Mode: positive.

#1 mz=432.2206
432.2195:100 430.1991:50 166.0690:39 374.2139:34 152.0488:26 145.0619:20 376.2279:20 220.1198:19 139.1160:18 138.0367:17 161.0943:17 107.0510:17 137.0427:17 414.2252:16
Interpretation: Unassigned. Eluted at 199 s.

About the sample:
Sample origin: Cyanobacteria
Acquired on: maXis
Title: Cyanobacteria Plate 32 33 34
